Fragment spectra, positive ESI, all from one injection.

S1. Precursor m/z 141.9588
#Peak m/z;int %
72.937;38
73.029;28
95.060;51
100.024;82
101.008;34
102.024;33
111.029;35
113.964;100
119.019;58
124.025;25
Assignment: Reads as iron adduct ion (FeC3H4NO2+). This scan alone may not settle the call. Estimated probability 0.95. RT = 0.2 min

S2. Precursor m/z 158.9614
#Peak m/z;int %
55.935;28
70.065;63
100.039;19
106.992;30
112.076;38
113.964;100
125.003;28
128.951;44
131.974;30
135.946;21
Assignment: Reads as iron adduct ion (FeC3H5NO3+). Estimated probability 0.97. RT = 0.5 min

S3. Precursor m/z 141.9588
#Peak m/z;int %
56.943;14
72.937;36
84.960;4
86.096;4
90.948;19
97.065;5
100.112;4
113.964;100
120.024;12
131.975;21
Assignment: Likely inorganic or metal-containing ion. Estimated probability 0.80. RT = 0.6 min

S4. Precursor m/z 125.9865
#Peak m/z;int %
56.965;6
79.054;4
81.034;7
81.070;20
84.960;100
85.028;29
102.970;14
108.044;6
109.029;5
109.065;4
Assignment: Reads as calcium adduct ion (CaC3H4NO2+). Estimated probability 0.65. RT = 0.6 min

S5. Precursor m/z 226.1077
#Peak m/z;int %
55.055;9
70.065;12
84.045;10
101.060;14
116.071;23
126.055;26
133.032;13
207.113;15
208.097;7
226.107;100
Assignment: C11H16NO4+; most likely C11H15NO4 as [M+H]+. No structure assigned. Estimated probability 0.74. RT = 0.6 min.
Fragment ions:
- 55.055: C4H7+ (C7H9NO4 lost)
- 70.065: C4H8N+ (C7H8O4 lost)
- 84.045: C4H6NO+ (C7H10O3 lost)
- 101.060: C5H9O2+ (C6H7NO2 lost)
- 116.071: C5H10NO2+ (C6H6O2 lost)
- 126.055: C6H8NO2+ (C5H8O2 lost)
- 208.097: C11H14NO3+ (H2O lost)
- 226.107: C11H16NO4+ precursor

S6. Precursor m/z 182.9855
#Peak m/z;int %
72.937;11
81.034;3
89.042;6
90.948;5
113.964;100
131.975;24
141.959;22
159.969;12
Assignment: Likely inorganic or metal-containing ion. Estimated probability 0.80. RT = 0.7 min

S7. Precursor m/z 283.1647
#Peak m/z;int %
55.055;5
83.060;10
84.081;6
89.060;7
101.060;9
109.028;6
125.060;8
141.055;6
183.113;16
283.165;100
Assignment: Best ion formula, uncertain: C14H23N2O4+. This scan alone may not settle the call. Estimated probability 0.74. RT = 0.7 min.
Fragment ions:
- 55.055: C4H7+
- 83.060: C4H7N2+
- 84.081: C5H10N+ (C9H13NO4 lost)
- 101.060: C5H9O2+ (C9H14N2O2 lost)
- 109.028: C6H5O2+ (C8H18N2O2 lost)
- 125.060: C7H9O2+ (C7H14N2O2 lost)
- 141.055: C7H9O3+ (C7H14N2O lost)
- 183.113: C9H15N2O2+ (C5H8O2 lost)
- 283.165: C14H23N2O4+ precursor

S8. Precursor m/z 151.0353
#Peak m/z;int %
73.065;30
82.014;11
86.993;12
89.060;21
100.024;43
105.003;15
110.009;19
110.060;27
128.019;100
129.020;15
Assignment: Reads as magnesium adduct ion (MgC5H7N2O2+). This scan alone may not settle the call. Estimated probability 0.77. RT = 0.8 min

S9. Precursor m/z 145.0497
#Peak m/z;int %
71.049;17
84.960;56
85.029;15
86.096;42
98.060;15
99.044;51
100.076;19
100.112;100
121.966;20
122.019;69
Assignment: Losses from the precursor: CH2O2 to 99.044, C2H4O2 to 85.029, C2H2O3 to 71.049. Low-mass fragments fit 99.044 C5H7O2+, 85.029 C4H5O2+, 71.049 C4H7O+. No formula scored well. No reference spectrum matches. RT = 0.8 min

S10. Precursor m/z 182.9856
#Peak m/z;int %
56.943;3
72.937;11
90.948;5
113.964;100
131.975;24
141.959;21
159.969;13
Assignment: Likely inorganic or metal-containing ion. Estimated probability 0.80. RT = 0.8 min

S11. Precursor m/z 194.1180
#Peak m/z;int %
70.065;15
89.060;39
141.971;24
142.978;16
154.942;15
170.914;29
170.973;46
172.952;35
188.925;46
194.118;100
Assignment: Ion formula C11H16NO2+; adduct and structure open. This scan alone may not settle the call. Some main peaks are unassigned, so the spectrum may be mixed. RT = 0.9 min

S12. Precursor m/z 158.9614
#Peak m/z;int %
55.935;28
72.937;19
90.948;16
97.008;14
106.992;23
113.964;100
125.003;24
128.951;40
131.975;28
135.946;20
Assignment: Likely inorganic or metal-containing ion. Estimated probability 0.80. RT = 0.9 min

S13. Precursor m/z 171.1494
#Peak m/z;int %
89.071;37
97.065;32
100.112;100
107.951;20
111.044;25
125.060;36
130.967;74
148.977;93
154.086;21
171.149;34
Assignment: Best ion formula, uncertain: C9H19N2O+. Some main peaks are unassigned, so the spectrum may be mixed. RT = 0.9 min

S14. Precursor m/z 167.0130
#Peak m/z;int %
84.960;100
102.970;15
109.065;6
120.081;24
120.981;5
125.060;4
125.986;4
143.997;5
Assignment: Reads as calcium adduct ion (CaC5H7N2O2+). Estimated probability 0.54. RT = 0.9 min

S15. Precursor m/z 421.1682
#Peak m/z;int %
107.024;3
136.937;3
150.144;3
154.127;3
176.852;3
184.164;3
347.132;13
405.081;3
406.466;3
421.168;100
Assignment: Ion formula C16H30NaO11+; adduct and structure open. This ion alone may not settle the call. RT = 0.9 min

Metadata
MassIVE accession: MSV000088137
